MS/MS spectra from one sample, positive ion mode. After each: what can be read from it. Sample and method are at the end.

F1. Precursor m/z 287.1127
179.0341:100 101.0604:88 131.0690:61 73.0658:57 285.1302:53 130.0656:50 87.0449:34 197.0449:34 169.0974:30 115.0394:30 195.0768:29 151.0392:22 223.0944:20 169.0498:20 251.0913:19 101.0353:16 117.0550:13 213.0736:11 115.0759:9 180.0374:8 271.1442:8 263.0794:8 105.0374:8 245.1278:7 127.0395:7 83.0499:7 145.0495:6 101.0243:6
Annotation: Ion formula probably C13H19O7+. This scan alone may not settle the call. Observed at 239 s.

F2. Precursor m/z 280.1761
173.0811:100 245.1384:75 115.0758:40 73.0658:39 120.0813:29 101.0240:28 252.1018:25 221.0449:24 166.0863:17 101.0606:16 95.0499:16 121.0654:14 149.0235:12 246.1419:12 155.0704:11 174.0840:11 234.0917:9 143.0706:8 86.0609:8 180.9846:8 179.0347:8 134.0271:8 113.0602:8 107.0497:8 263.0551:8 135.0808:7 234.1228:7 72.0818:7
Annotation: Fragments with one fitting formula: 115.0758 C6H11O2+, 101.0606 C5H9O2+, 86.0609 C4H8NO+, 73.0658 C4H9O+. Tentative formulas, best first: C12H26NO6+ (62% of fragment height). Observed at 240 s.

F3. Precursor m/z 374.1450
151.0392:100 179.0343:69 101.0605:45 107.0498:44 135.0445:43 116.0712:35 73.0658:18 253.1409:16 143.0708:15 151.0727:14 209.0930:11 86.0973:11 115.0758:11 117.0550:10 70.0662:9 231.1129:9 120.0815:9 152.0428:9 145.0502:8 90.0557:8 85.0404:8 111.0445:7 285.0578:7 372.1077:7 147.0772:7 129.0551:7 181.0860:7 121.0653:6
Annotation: Fragments with one fitting formula: 147.0772 C5H11N2O3+, 145.0502 C6H9O4+, 143.0708 C7H11O3+, 129.0551 C6H9O3+, 121.0653 C8H9O+, 120.0815 C8H10N+, 117.0550 C5H9O3+, 116.0712 C5H10NO2+, 115.0758 C6H11O2+, 111.0445 C6H7O2+, 107.0498 C7H7O+, 101.0605 C5H9O2+, 90.0557 C3H8NO2+, 86.0973 C5H12N+, 85.0404 C3H5N2O+, 73.0658 C4H9O+. Tentative formulas, best first: C13H26N3NaO6P+ (97% of fragment height). Observed at 241 s.

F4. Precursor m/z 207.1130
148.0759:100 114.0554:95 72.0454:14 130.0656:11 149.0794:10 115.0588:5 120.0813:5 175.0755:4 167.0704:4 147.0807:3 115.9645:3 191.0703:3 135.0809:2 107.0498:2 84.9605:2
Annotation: Tentatively N-Acetylkynuramine, CC(=O)NCCC(=O)c1ccccc1N (C11H14N2O2, [M+H]+). Estimated probability 0.64. Observed at 241 s.
Candidates for C11H14N2O2 [M+H]+, with the chance of each: N-Acetylkynuramine, CC(=O)NCCC(=O)c1ccccc1N: 64%; other: 36%
Peak formulas, by exact mass: 148.0759 C9H10NO+ (loss of C2H5NO); 130.0656 C9H8N+ (loss of C2H7NO2); 120.0813 C8H10N+ (loss of C3H5NO2); 114.0554 C5H8NO2+ (loss of C6H7N); 72.0454 C3H6NO+

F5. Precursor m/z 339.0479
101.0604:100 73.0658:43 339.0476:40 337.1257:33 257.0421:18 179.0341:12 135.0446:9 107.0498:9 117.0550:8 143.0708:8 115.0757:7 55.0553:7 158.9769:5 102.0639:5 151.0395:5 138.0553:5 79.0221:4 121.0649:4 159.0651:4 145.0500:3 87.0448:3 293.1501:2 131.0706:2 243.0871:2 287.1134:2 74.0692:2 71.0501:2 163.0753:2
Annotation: Fragments with one fitting formula: 143.0708 C7H11O3+, 117.0550 C5H9O3+, 115.0757 C6H11O2+, 107.0498 C7H7O+, 101.0604 C5H9O2+, 73.0658 C4H9O+. Observed at 241 s.

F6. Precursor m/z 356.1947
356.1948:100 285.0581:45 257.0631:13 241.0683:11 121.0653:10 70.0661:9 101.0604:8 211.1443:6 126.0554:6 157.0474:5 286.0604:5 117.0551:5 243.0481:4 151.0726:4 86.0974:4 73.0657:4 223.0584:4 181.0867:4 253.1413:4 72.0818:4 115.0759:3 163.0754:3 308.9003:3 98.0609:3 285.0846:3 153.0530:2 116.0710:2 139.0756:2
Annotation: Fragments with one fitting formula: 126.0554 C6H8NO2+, 121.0653 C8H9O+, 117.0551 C5H9O3+, 116.0710 C5H10NO2+, 115.0759 C6H11O2+, 101.0604 C5H9O2+, 98.0609 C5H8NO+, 86.0974 C5H12N+, 73.0657 C4H9O+, 72.0818 C4H10N+, 70.0661 C4H8N+. Commonly read as 70.0661 (proline immonium), though other structures fit. Observed at 242 s.

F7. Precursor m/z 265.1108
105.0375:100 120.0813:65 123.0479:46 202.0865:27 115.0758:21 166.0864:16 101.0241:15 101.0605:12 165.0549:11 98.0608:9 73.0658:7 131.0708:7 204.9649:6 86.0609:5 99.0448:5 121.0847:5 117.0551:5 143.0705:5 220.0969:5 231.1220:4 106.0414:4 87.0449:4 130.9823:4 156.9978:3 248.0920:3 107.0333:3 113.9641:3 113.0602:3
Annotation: Fragments with one fitting formula: 131.0708 C6H11O3+, 120.0813 C8H10N+, 117.0551 C5H9O3+, 115.0758 C6H11O2+, 101.0605 C5H9O2+, 101.0241 C4H5O3+, 99.0448 C5H7O2+, 98.0608 C5H8NO+, 86.0609 C4H8NO+, 73.0658 C4H9O+. Commonly read as 120.0813 (phenylalanine immonium), though other structures fit. Observed at 242 s.

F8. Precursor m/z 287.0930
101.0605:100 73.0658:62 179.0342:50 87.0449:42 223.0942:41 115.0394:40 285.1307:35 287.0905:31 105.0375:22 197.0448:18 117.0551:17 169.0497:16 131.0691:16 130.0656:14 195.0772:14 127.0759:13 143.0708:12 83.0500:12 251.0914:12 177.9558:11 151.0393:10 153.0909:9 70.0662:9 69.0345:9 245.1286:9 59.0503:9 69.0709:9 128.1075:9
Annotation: Fragments with one fitting formula: 130.0656 C9H8N+, 128.1075 C7H14NO+, 117.0551 C5H9O3+, 115.0394 C5H7O3+, 101.0605 C5H9O2+, 87.0449 C4H7O2+, 83.0500 C5H7O+, 73.0658 C4H9O+, 69.0345 C4H5O+. Observed at 243 s.

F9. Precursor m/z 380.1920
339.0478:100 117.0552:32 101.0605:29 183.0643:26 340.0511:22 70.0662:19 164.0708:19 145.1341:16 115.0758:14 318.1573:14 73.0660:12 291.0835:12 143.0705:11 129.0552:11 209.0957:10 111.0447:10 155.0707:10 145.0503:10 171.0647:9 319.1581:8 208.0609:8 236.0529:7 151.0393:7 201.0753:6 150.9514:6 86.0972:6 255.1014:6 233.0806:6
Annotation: Ion formula probably C16H30NO9+. This scan alone may not settle the call. Observed at 243 s.

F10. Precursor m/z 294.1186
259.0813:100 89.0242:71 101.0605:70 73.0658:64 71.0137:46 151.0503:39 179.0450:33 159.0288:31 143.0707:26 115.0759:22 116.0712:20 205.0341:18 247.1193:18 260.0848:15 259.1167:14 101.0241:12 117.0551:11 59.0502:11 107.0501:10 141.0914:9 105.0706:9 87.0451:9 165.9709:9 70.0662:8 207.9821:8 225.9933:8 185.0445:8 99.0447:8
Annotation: Ion formula probably C11H20NO8+. The call may need more than this one scan. Estimated probability 0.63. Observed at 243 s.
Peak formulas, by exact mass: 259.0813 C11H15O7+ (loss of H2O + NH3); 205.0341 C7H9O7+ (loss of C4H11NO); 185.0445 C8H9O5+; 159.0288 C6H7O5+; 143.0707 C7H11O3+; 141.0914 C8H13O2+; 117.0551 C5H9O3+; 116.0712 C5H10NO2+; 115.0759 C6H11O2+; 107.0501 C7H7O+; 105.0706 C8H9+; 101.0605 C5H9O2+; 101.0241 C4H5O3+; 99.0447 C5H7O2+; 89.0242 C3H5O3+; 87.0451 C4H7O2+; 73.0658 C4H9O+; 71.0137 C3H3O2+; 70.0662 C4H8N+; 59.0502 C3H7O+

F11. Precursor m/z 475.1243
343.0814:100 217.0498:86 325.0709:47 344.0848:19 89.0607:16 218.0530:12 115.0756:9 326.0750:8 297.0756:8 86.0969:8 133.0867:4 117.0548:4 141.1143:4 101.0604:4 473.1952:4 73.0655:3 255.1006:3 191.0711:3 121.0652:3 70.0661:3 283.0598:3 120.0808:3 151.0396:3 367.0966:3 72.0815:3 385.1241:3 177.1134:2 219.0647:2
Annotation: Fragments with one fitting formula: 115.0756 C6H11O2+, 89.0607 C4H9O2+, 86.0969 C5H12N+. Commonly read as 89.0607 (polyethylene glycol unit), though other structures fit. Observed at 244 s.

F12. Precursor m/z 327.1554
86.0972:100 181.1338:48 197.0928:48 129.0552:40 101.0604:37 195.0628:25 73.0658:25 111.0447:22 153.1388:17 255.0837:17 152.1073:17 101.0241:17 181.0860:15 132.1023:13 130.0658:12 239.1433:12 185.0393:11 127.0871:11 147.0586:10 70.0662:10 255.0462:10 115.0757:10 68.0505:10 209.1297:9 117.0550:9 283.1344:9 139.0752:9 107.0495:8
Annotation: Fragments with one fitting formula: 153.1388 C9H17N2+, 132.1023 C6H14NO2+, 130.0658 C9H8N+, 129.0552 C6H9O3+, 127.0871 C6H11N2O+, 117.0550 C5H9O3+, 115.0757 C6H11O2+, 111.0447 C6H7O2+, 107.0495 C7H7O+, 101.0604 C5H9O2+, 101.0241 C4H5O3+, 86.0972 C5H12N+, 73.0658 C4H9O+, 68.0505 C4H6N+. Commonly read as 86.0972 (leucine or isoleucine immonium), though other structures fit. Tentative formulas, best first: C15H23N2O6+ (82% of fragment height). Observed at 244 s.

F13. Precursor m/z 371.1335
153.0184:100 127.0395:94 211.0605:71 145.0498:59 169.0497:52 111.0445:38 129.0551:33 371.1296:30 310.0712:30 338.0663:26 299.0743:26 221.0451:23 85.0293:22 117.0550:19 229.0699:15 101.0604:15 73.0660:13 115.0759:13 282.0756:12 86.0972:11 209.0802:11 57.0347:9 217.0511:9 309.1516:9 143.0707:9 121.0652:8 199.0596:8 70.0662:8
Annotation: Fragments with one fitting formula: 143.0707 C7H11O3+, 129.0551 C6H9O3+, 127.0395 C6H7O3+, 121.0652 C8H9O+, 117.0550 C5H9O3+, 115.0759 C6H11O2+, 111.0445 C6H7O2+, 101.0604 C5H9O2+, 86.0972 C5H12N+, 85.0293 C4H5O2+. Observed at 245 s.

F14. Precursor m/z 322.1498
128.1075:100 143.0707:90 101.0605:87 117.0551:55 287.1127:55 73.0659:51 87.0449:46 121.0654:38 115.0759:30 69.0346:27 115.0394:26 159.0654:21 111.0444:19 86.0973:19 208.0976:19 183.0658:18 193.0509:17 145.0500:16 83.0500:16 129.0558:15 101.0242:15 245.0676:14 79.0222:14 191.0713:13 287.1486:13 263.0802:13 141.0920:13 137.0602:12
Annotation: Tentative formulas, best first: C13H24NO8+ (86% of fragment height). Assuming C13H24NO8+: fragments: 287.1127 C13H19O7+, 245.0676 C10H13O7+, 208.0976 C11H14NO3+, 193.0509 C10H9O4+, 191.0713 C11H11O3+, 159.0654 C7H11O4+, 145.0500 C6H9O4+, 143.0707 C7H11O3+, 141.0920 C8H13O2+, 137.0602 C8H9O2+, 129.0558 C6H9O3+, 121.0654 C8H9O+, 117.0551 C5H9O3+, 115.0759 C6H11O2+, 115.0394 C5H7O3+, 111.0444 C6H7O2+, 101.0605 C5H9O2+, 101.0242 C4H5O3+, 87.0449 C4H7O2+, 83.0500 C5H7O+, 73.0659 C4H9O+, 69.0346 C4H5O+. Observed at 245 s.

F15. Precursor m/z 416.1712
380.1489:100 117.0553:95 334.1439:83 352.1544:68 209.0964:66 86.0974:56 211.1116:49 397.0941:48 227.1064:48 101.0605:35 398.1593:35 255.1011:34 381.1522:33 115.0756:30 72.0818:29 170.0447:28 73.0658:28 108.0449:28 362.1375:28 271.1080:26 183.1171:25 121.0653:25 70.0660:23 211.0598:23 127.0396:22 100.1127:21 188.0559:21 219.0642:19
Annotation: Likely formula C22H25NO7 ([M+H]+, ion C22H26NO7+). Estimated probability 0.75. Observed at 245 s.
Peak formulas, by exact mass: 380.1489 C22H22NO5+ (loss of 2 H2O); 362.1375 C19H22O7+•; 352.1544 C21H22NO4+ (loss of CH2O2 + H2O); 334.1439 C21H20NO3+ (loss of CH6O4); 211.1116 C15H15O+; 209.0964 C15H13O+; 188.0559 C7H10NO5+; 183.1171 C14H15+; 170.0447 C7H8NO4+; 127.0396 C6H7O3+; 121.0653 C8H9O+; 117.0553 C5H9O3+; 115.0756 C6H11O2+; 108.0449 C6H6NO+; 101.0605 C5H9O2+; 100.1127 C6H14N+; 86.0974 C5H12N+; 73.0658 C4H9O+; 72.0818 C4H10N+; 70.0660 C4H8N+

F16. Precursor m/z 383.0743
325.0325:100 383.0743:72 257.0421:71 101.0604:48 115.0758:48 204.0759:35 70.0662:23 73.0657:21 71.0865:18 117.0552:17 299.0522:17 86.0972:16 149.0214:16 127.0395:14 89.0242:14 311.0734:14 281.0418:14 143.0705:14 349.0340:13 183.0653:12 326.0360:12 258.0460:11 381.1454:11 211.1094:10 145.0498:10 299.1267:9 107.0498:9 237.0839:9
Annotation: Fragments with one fitting formula: 127.0395 C6H7O3+, 117.0552 C5H9O3+, 115.0758 C6H11O2+, 107.0498 C7H7O+, 101.0604 C5H9O2+, 89.0242 C3H5O3+, 86.0972 C5H12N+, 73.0657 C4H9O+, 71.0865 C5H11+. Commonly read as 86.0972 (leucine or isoleucine immonium), though other structures fit. Observed at 246 s.

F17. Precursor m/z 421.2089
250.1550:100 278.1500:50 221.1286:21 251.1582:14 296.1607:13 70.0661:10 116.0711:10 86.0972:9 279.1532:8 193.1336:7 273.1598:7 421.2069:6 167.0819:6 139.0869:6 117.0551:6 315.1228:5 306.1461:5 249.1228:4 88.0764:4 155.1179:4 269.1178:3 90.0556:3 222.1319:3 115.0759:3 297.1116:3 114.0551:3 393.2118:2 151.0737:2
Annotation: Fragments with one fitting formula: 117.0551 C5H9O3+, 116.0711 C5H10NO2+, 86.0972 C5H12N+, 70.0661 C4H8N+. Observed at 246 s.

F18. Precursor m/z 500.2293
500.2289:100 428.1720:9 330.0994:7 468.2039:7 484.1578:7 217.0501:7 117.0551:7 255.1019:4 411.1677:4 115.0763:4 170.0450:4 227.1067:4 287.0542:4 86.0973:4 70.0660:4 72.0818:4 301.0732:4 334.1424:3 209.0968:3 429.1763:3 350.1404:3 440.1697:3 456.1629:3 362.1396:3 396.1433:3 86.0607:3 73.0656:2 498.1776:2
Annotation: Neutral losses: CH4O to 468.2039. Fragments with one fitting formula: 117.0551 C5H9O3+, 115.0763 C6H11O2+, 86.0973 C5H12N+, 86.0607 C4H8NO+, 73.0656 C4H9O+, 70.0660 C4H8N+. Commonly read as 86.0973 (leucine or isoleucine immonium), 70.0660 (proline immonium), though other structures fit. Tentative formulas, best first: C27H34NO8+ (81% of fragment height). Observed at 246 s.

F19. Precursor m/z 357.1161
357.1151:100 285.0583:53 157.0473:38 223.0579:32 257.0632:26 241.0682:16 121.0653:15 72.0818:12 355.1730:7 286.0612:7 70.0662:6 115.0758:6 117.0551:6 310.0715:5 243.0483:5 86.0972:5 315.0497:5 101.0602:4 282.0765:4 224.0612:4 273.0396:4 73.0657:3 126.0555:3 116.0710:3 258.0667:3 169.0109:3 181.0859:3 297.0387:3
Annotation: Fragments with one fitting formula: 126.0555 C6H8NO2+, 121.0653 C8H9O+, 117.0551 C5H9O3+, 116.0710 C5H10NO2+, 115.0758 C6H11O2+, 101.0602 C5H9O2+, 86.0972 C5H12N+, 73.0657 C4H9O+, 72.0818 C4H10N+. Observed at 247 s.

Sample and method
Source: Fusarium fujikuroi
Acquired on: Q Exactive
Material: culture extract
Medium: low-nitrogen ICI medium (6 mM NH4NO3)
Treatment: conditioned medium of R. solanacearum ΔrmyA mutant (no ralsolamycin)
Project: Fusarium
Accession: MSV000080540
